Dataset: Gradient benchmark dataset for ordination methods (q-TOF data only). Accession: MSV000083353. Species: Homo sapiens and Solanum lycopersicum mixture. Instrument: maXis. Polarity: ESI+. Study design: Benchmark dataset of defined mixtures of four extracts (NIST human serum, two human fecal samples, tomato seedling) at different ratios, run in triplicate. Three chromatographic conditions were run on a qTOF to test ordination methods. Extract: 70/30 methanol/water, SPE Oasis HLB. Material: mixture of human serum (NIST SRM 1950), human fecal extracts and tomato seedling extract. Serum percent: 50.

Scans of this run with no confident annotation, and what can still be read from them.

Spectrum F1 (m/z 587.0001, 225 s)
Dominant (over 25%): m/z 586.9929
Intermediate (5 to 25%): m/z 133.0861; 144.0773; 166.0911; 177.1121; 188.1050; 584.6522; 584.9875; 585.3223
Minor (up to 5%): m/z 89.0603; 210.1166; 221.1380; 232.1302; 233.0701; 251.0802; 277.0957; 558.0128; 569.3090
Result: Fragments with one fitting formula: 144.0773 C5H10N3O2+, 133.0861 C6H13O3+, 89.0603 C4H9O2+. No formula scored well. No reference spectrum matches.

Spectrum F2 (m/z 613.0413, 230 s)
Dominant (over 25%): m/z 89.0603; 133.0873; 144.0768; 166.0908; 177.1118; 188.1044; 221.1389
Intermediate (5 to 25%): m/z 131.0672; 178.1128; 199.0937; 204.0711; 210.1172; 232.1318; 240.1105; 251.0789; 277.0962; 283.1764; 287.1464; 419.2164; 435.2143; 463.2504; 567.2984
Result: Fragments with one fitting formula: 144.0768 C5H10N3O2+, 89.0603 C4H9O2+. No formula scored well. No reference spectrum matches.

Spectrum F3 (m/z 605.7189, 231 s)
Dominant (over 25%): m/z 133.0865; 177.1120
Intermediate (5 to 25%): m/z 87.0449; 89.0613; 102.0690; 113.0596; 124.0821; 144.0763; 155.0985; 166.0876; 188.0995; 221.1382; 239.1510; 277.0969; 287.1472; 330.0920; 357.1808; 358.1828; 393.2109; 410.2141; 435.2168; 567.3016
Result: Fragments with one fitting formula: 133.0865 C6H13O3+, 113.0596 C6H9O2+. No formula scored well. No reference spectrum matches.
